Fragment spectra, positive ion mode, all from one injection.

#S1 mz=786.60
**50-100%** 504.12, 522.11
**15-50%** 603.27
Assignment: Best ion formula, uncertain: C44H85NO8P+. Eluted at 25.0 min.

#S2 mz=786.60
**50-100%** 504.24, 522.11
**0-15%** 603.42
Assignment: Best ion formula, uncertain: C44H85NO8P+. This scan alone may not settle the call. Eluted at 25.0 min.

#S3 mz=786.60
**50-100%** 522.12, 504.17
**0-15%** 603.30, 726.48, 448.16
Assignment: Best ion formula, uncertain: C44H85NO8P+. Eluted at 25.0 min.

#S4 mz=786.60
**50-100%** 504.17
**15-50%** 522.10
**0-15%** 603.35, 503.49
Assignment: Best ion formula, uncertain: C44H85NO8P+. Eluted at 25.1 min.

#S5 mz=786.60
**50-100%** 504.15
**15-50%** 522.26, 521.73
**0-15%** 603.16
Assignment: Best ion formula, uncertain: C44H85NO8P+. Eluted at 25.1 min.

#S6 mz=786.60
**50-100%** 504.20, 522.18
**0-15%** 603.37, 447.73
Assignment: Best ion formula, uncertain: C44H85NO8P+. Eluted at 25.1 min.

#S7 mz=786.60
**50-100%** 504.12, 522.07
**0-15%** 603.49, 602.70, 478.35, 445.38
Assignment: Best ion formula, uncertain: C44H85NO8P+. Eluted at 25.2 min.

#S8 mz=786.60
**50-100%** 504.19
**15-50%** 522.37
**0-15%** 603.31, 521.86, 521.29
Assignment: Best ion formula, uncertain: C44H85NO8P+. Eluted at 25.3 min.

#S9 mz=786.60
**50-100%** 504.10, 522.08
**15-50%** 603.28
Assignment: Best ion formula, uncertain: C44H85NO8P+. Eluted at 25.3 min.

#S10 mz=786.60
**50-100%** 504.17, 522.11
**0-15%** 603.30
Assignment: Best ion formula, uncertain: C44H85NO8P+. Eluted at 25.4 min.

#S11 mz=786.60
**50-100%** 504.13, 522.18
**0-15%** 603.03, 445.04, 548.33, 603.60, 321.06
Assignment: Best ion formula, uncertain: C44H85NO8P+. This scan alone may not settle the call. Eluted at 25.5 min.

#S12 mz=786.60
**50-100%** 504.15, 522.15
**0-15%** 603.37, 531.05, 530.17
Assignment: Best ion formula, uncertain: C44H85NO8P+. This scan alone may not settle the call. Eluted at 25.5 min.

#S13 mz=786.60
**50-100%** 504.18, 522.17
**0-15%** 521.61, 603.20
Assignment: Best ion formula, uncertain: C44H85NO8P+. Eluted at 25.6 min.

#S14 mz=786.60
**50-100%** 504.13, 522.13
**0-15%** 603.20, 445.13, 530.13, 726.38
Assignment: Best ion formula, uncertain: C44H85NO8P+. This scan alone may not settle the call. Eluted at 25.6 min.

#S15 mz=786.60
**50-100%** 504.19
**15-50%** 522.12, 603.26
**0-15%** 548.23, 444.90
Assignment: Best ion formula, uncertain: C44H85NO8P+. This scan alone may not settle the call. Eluted at 25.6 min.

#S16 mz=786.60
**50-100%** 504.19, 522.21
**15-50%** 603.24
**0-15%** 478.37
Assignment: Best ion formula, uncertain: C44H85NO8P+. Eluted at 25.7 min.

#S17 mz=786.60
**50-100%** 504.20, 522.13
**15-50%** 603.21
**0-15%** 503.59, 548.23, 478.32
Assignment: Best ion formula, uncertain: C44H85NO8P+. This scan alone may not settle the call. Eluted at 25.7 min.

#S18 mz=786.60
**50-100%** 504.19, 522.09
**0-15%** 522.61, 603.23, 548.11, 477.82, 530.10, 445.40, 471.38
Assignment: Best ion formula, uncertain: C44H85NO8P+. Eluted at 25.8 min.

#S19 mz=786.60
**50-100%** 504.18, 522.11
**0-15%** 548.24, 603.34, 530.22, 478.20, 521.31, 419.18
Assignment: Best ion formula, uncertain: C44H85NO8P+. Eluted at 25.8 min.

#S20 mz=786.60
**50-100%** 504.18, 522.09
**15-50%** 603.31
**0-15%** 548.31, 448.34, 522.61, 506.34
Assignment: Best ion formula, uncertain: C44H85NO8P+. This scan alone may not settle the call. Eluted at 25.8 min.

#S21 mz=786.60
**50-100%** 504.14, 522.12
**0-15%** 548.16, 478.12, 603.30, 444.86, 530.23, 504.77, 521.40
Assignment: Best ion formula, uncertain: C44H85NO8P+. This scan alone may not settle the call. Eluted at 25.8 min.

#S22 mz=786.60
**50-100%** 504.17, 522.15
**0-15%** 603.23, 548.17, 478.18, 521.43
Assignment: Best ion formula, uncertain: C44H85NO8P+. This scan alone may not settle the call. Eluted at 25.9 min.

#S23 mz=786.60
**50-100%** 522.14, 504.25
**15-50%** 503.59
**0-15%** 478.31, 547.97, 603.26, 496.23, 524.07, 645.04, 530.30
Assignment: Best ion formula, uncertain: C44H85NO8P+. This scan alone may not settle the call. Eluted at 25.9 min.

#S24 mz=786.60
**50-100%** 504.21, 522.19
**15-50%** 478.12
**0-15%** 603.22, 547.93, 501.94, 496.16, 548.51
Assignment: Best ion formula, uncertain: C44H85NO8P+. This scan alone may not settle the call. Eluted at 25.9 min.

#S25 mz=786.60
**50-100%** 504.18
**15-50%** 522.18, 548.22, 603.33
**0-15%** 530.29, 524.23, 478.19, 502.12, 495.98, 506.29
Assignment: Best ion formula, uncertain: C44H85NO8P+. This scan alone may not settle the call. Eluted at 25.9 min.

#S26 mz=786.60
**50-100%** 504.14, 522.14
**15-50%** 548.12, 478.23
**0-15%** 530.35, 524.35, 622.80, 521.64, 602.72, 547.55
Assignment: Best ion formula, uncertain: C44H85NO8P+. This scan alone may not settle the call. Eluted at 25.9 min.

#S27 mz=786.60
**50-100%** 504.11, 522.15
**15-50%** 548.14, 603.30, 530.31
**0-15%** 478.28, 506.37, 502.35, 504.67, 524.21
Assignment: Best ion formula, uncertain: C44H85NO8P+. Eluted at 26.0 min.

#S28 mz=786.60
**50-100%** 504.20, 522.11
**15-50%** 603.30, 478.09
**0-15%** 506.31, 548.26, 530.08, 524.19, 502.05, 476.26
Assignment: Best ion formula, uncertain: C44H85NO8P+. This scan alone may not settle the call. Eluted at 26.0 min.

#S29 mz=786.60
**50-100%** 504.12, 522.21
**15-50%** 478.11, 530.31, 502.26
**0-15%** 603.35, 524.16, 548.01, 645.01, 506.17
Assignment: Best ion formula, uncertain: C44H85NO8P+. This scan alone may not settle the call. Eluted at 26.0 min.

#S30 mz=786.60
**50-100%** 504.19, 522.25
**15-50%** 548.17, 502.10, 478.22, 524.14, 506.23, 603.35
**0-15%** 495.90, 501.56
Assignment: Best ion formula, uncertain: C44H85NO8P+. Eluted at 26.0 min.

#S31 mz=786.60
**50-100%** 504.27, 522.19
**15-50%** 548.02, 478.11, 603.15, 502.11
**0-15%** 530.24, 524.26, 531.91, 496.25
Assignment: Best ion formula, uncertain: C44H85NO8P+. Eluted at 26.1 min.

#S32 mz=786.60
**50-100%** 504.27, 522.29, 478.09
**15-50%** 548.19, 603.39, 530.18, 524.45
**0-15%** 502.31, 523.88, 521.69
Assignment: Best ion formula, uncertain: C44H85NO8P+. Eluted at 26.1 min.

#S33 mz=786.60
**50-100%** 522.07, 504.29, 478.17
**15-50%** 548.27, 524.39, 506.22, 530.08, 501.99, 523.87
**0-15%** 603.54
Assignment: Best ion formula, uncertain: C44H85NO8P+. Eluted at 26.1 min.

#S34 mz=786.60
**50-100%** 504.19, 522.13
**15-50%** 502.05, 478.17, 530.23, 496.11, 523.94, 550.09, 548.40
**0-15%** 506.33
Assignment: Best ion formula, uncertain: C44H85NO8P+. Eluted at 26.2 min.

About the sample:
Source: Homo sapiens
Preparation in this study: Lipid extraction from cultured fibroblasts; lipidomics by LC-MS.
Sample: treatment: mock infection; material: fibroblast cells
Study: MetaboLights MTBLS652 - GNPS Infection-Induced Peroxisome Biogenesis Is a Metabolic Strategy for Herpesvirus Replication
